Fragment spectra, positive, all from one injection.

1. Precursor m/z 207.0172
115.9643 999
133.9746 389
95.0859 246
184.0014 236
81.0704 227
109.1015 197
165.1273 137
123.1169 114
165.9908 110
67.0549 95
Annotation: Unassigned. RT = 626 s

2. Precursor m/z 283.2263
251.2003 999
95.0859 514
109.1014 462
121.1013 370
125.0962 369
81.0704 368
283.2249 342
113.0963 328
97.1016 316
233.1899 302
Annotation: A weak lead: FA 16:2;O methyl ester, C17H30O3, [M+H]+. RT = 609 s.
Annotated peaks: 81.0704 C6H9+; 95.0859 C7H11+ (loss of C10H20O3); 97.1016 C7H13+ (loss of C10H18O3); 109.1014 C8H13+ (loss of C9H18O3); 113.0963 C7H13O+ (loss of C10H18O2); 121.1013 C9H13+ (loss of C8H18O3); 125.0962 C8H13O+ (loss of C9H18O2); 233.1899 C16H25O+ (loss of CH6O2); 251.2003 C16H27O2+ (loss of CH4O); 283.2249 C17H31O3+ (precursor)

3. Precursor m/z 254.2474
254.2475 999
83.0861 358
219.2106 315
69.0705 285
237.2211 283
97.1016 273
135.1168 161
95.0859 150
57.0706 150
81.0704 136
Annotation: Ion C16H32NO+, likely [M+H]+ of C16H31NO; structure open. RT = 619 s.
Annotated peaks: 57.0706 C4H9+ (loss of C12H23NO); 69.0705 C5H9+ (loss of C11H23NO); 81.0704 C6H9+ (loss of C10H23NO); 83.0861 C6H11+ (loss of C10H21NO); 95.0859 C7H11+ (loss of C9H21NO); 97.1016 C7H13+ (loss of C9H19NO); 135.1168 C10H15+ (loss of C6H17NO); 219.2106 C16H27+ (loss of H2O + NH3); 237.2211 C16H29O+ (loss of NH3); 254.2475 C16H32NO+ (precursor)

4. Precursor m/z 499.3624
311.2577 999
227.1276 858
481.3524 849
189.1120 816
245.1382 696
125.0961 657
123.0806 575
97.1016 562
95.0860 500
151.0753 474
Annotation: Tentative composition C28H51O7+. RT = 612 s.
Annotated peaks: 95.0860 C7H11+; 97.1016 C7H13+; 123.0806 C8H11O+; 125.0961 C8H13O+; 151.0753 C9H11O2+; 189.1120 C9H17O4+; 227.1276 C12H19O4+; 245.1382 C12H21O5+; 311.2577 C19H35O3+ (loss of C9H16O4); 481.3524 C28H49O6+ (loss of H2O)

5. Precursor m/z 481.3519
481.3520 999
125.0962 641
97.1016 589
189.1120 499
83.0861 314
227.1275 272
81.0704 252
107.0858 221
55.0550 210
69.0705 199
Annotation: Tentative composition C28H49O6+. RT = 611 s.
Annotated peaks: 55.0550 C4H7+; 69.0705 C5H9+; 81.0704 C6H9+; 83.0861 C6H11+; 97.1016 C7H13+; 107.0858 C8H11+; 125.0962 C8H13O+; 189.1120 C9H17O4+; 227.1275 C12H19O4+; 481.3520 C28H49O6+ (precursor)

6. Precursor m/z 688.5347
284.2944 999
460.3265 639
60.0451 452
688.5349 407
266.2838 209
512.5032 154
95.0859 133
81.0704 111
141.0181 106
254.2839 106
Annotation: Likely alpha-glucuronyl ceramide, CCCCCCCCCCCCCCCC(O)C(COC1OC(C(=O)O)C(O)C(O)C1O)NC(=O)CCCCCCCCCCCCC or a close isomer (C38H73NO9, [M+H]+). RT = 628 s.
Structure candidates for C38H73NO9 [M+H]+, most likely first: 0.71 alpha-glucuronyl ceramide, CCCCCCCCCCCCCCCC(O)C(COC1OC(C(=O)O)C(O)C(O)C1O)NC(=O)CCCCCCCCCCCCC; 0.03 CCCCCCCCCCCCCCCC(O)C(NC(=O)CCCCCCCCCCCCC)C(O)C1OC(C(=O)O)C(O)C(O)C1O; 0.26 none of these
Annotated peaks: 60.0451 C2H6NO+; 81.0704 C6H9+; 95.0859 C7H11+; 141.0181 C6H5O4+; 254.2839 C17H36N+; 266.2838 C18H36N+; 284.2944 C18H38NO+; 460.3265 C24H46NO7+; 512.5032 C32H66NO3+ (loss of C6H8O6); 688.5349 C38H74NO9+ (precursor)

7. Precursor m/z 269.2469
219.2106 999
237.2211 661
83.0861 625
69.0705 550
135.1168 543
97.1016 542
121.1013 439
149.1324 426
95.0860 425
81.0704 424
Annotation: The ion is C17H33O2+. Class: Fatty Acyls. RT = 618 s.
Annotated peaks: 69.0705 C5H9+; 81.0704 C6H9+ (loss of C11H24O2); 83.0861 C6H11+ (loss of C11H22O2); 95.0860 C7H11+ (loss of C10H22O2); 97.1016 C7H13+ (loss of C10H20O2); 121.1013 C9H13+ (loss of C8H20O2); 135.1168 C10H15+ (loss of C7H18O2); 219.2106 C16H27+ (loss of CH6O2); 237.2211 C16H29O+ (loss of CH4O)

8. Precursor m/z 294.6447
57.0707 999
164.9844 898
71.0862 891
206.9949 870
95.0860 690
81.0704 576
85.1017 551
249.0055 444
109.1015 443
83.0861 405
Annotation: Small ions: 85.1017 C6H13+, 83.0861 C6H11+, 81.0704 C6H9+. RT = 619 s

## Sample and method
Source given for the study: environmental samples
Extract: PPL solid-phase extraction
Material: algae extract
Method: laboratory 9
Project: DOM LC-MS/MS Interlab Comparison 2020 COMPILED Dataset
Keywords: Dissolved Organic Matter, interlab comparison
